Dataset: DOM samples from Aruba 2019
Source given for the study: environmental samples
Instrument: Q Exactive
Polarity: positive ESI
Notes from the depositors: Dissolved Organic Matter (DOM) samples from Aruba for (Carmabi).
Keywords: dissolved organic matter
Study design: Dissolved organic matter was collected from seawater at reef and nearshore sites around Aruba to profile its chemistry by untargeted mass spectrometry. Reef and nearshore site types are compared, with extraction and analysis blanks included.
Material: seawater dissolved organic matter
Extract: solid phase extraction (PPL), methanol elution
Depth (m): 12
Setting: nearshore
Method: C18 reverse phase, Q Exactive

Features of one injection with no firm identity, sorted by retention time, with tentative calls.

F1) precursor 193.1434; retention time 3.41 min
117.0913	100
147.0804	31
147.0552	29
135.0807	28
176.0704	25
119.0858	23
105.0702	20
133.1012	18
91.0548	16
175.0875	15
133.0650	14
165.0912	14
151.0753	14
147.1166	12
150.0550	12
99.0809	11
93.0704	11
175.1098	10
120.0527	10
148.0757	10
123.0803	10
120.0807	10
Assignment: Ion C9H21O4+, likely [M+H]+ of C9H20O4; structure open.

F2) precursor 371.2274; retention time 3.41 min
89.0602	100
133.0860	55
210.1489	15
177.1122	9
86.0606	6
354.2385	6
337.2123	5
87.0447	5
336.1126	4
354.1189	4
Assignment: Tentatively Octaethylene glycol, OCCOCCOCCOCCOCCOCCOCCOCCO (C16H34O9, [M+H]+).
Peak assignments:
  87.0447 = C4H7O2+
  89.0602 = C4H9O2+
  133.0860 = C6H13O3+
  177.1122 = C8H17O4+
Possible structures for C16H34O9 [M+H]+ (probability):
  Octaethylene glycol, OCCOCCOCCOCCOCCOCCOCCOCCO: 0.63
  not listed: 0.37

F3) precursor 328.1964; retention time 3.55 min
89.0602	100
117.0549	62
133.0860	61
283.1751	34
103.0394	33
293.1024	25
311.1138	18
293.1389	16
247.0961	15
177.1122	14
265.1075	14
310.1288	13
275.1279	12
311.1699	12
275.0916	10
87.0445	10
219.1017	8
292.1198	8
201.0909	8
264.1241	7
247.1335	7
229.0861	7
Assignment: Tentatively COC(=O)COCCOCCOCCOCCOCCO or a related isomer (C13H26O8, [M+NH4]+).
Peak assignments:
  87.0445 = C4H7O2+
  89.0602 = C4H9O2+
  103.0394 = C4H7O3+
  117.0549 = C5H9O3+
  133.0860 = C6H13O3+
  177.1122 = C8H17O4+
  283.1751 = C12H27O7+ loss of CH3NO
  311.1699 = C13H27O8+ loss of NH3
Possible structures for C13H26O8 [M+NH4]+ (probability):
  COC(=O)COCCOCCOCCOCCOCCO: 0.24
  not listed: 0.76

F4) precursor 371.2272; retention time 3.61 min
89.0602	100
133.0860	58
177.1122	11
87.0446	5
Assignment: Tentatively Octaethylene glycol, OCCOCCOCCOCCOCCOCCOCCOCCO (C16H34O9, [M+H]+).
Peak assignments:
  87.0446 = C4H7O2+
  89.0602 = C4H9O2+
  133.0860 = C6H13O3+
  177.1122 = C8H17O4+
Possible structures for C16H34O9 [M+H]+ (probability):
  Octaethylene glycol, OCCOCCOCCOCCOCCOCCOCCOCCO: 0.64
  not listed: 0.36

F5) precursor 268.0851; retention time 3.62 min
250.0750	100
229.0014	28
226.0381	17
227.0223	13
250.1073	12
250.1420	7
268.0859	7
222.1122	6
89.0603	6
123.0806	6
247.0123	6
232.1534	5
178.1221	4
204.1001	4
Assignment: Likely metal adduct ion.

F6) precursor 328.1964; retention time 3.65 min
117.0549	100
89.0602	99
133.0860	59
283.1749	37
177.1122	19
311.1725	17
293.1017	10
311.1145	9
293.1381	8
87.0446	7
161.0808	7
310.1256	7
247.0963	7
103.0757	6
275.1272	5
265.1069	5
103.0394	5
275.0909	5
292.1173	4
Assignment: Tentatively COC(=O)COCCOCCOCCOCCOCCO or a related isomer (C13H26O8, [M+NH4]+).
Peak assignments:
  87.0446 = C4H7O2+
  89.0602 = C4H9O2+
  103.0394 = C4H7O3+
  103.0757 = C5H11O2+
  117.0549 = C5H9O3+
  133.0860 = C6H13O3+
  161.0808 = C7H13O4+
  177.1122 = C8H17O4+
  283.1749 = C12H27O7+ loss of CH3NO
Possible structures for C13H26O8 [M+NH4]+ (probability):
  COC(=O)COCCOCCOCCOCCOCCO: 0.24
  not listed: 0.76

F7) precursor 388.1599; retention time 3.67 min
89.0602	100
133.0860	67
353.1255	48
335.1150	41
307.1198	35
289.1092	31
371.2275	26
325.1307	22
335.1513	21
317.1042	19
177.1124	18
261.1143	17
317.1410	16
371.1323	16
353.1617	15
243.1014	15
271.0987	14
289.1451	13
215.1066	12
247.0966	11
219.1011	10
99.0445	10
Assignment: The ion is C17H26NO9+. A better scan would help confirm this.

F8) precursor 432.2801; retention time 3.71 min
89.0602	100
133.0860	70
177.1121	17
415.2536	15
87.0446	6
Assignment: Likely Nonaethylene glycol, OCCOCCOCCOCCOCCOCCOCCOCCOCCO (C18H38O10, [M+NH4]+). Likely class: Organooxygen compounds.
Peak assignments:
  87.0446 = C4H7O2+
  89.0602 = C4H9O2+ (*CCOCCO)
  133.0860 = C6H13O3+ (*CCOCCOCCO)
  177.1121 = C8H17O4+ (*CCOCCOCCOCCO)
  415.2536 = C18H39O10+ loss of NH3
Possible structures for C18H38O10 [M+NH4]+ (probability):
  Nonaethylene glycol, OCCOCCOCCOCCOCCOCCOCCOCCOCCO: 0.88
  not listed: 0.12

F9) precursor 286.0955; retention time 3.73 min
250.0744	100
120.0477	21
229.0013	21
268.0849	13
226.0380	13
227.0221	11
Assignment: Candidate ion formulas, none certain: C9H20NO7S+ (82% of fragment height). Top candidate: [M+H]+ of C9H19NO7S. If C9H20NO7S+: fragment formulas: 268.0849 C9H18NO6S+, 250.0744 C9H16NO5S+, 227.0221 C6H11O7S+, 226.0380 C6H12NO6S+, 120.0477 C4H10NOS+. Losses from the precursor: H2O to 268.0849, 2 H2O to 250.0744, C3H9N to 227.0221.

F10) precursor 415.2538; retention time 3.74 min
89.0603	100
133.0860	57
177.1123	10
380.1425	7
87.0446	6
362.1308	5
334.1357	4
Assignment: Likely Nonaethylene glycol, OCCOCCOCCOCCOCCOCCOCCOCCOCCO (C18H38O10, [M+H]+). Likely class: Organooxygen compounds.
Peak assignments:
  87.0446 = C4H7O2+
  89.0603 = C4H9O2+ (*CCOCCO)
  133.0860 = C6H13O3+ (*CCOCCOCCO)
  177.1123 = C8H17O4+ (*CCOCCOCCOCCO)
Possible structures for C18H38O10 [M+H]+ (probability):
  Nonaethylene glycol, OCCOCCOCCOCCOCCOCCOCCOCCOCCO: 0.88
  not listed: 0.12

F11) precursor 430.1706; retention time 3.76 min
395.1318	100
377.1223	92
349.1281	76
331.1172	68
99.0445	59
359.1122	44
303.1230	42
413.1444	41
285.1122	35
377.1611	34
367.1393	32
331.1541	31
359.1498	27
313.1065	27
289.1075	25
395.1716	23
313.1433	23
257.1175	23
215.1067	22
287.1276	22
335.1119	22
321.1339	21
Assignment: Ion C19H28NO10+, likely [M+NH4]+ of C19H24O10; structure open.
Peak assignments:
  99.0445 = C5H7O2+
  215.1067 = C14H15O2+
  257.1175 = C16H17O3+
  285.1122 = C17H17O4+
  287.1276 = C17H19O4+
  289.1075 = C16H17O5+
  303.1230 = C17H19O5+
  313.1065 = C18H17O5+
  321.1339 = C17H21O6+
  331.1172 = C18H19O6+ loss of CH9NO4
  335.1119 = C17H19O7+ loss of C2H9NO3
  349.1281 = C18H21O7+ loss of CH7NO3
  359.1122 = C19H19O7+ loss of H9NO3
  367.1393 = C18H23O8+ loss of CH5NO2
  377.1223 = C19H21O8+ loss of 2 H2O + NH3
  413.1444 = C19H25O10+ loss of NH3

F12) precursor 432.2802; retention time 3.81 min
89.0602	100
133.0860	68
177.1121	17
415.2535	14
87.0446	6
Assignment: Likely Nonaethylene glycol, OCCOCCOCCOCCOCCOCCOCCOCCOCCO (C18H38O10, [M+NH4]+). Likely class: Organooxygen compounds.
Peak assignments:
  87.0446 = C4H7O2+
  89.0602 = C4H9O2+ (*CCOCCO)
  133.0860 = C6H13O3+ (*CCOCCOCCO)
  177.1121 = C8H17O4+ (*CCOCCOCCOCCO)
  415.2535 = C18H39O10+ loss of NH3
Possible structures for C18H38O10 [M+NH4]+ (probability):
  Nonaethylene glycol, OCCOCCOCCOCCOCCOCCOCCOCCOCCO: 0.88
  not listed: 0.12

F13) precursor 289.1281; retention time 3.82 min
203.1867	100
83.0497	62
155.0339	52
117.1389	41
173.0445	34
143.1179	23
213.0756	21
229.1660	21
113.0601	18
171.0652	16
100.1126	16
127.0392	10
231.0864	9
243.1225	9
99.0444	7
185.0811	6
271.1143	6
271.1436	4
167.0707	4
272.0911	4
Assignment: Best ion formula, uncertain: C13H21O7+.
Peak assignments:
  83.0497 = C5H7O+
  99.0444 = C5H7O2+
  113.0601 = C6H9O2+
  127.0392 = C6H7O3+
  155.0339 = C7H7O4+
  167.0707 = C9H11O3+
  171.0652 = C8H11O4+
  173.0445 = C7H9O5+
  185.0811 = C9H13O4+
  213.0756 = C10H13O5+ loss of C3H8O2
  231.0864 = C10H15O6+ loss of C3H6O
  243.1225 = C12H19O5+ loss of CH2O2
Possible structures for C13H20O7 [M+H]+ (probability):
  CC1(C)OCC(C2OC(=O)C3(CO)OC(C)(C)OC23)O1: 0.10
  CC1(C)OCC(C2OC(=O)C(O)C3OC(C)(C)OC23)O1: 0.06
  not listed: 0.84

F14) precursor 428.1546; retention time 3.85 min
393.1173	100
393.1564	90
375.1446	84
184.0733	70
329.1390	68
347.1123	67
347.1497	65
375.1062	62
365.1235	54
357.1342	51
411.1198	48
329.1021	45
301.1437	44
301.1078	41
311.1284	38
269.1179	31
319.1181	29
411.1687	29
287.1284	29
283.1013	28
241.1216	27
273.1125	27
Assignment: Losses from the precursor: H2O + NH3 to 393.1173.

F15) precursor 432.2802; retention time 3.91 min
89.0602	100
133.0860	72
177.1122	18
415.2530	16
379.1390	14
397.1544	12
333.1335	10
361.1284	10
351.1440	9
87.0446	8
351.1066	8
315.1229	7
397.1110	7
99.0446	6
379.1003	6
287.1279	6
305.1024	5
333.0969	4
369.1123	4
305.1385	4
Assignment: [M+NH4]+ of C18H38O10; probably Nonaethylene glycol, OCCOCCOCCOCCOCCOCCOCCOCCOCCO or a near isomer. Likely class: Organooxygen compounds.
Peak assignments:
  87.0446 = C4H7O2+
  89.0602 = C4H9O2+
  99.0446 = C5H7O2+
  133.0860 = C6H13O3+
  177.1122 = C8H17O4+
  415.2530 = C18H39O10+ loss of NH3
Possible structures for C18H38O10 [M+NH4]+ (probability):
  Nonaethylene glycol, OCCOCCOCCOCCOCCOCCOCCOCCOCCO: 0.46
  not listed: 0.54
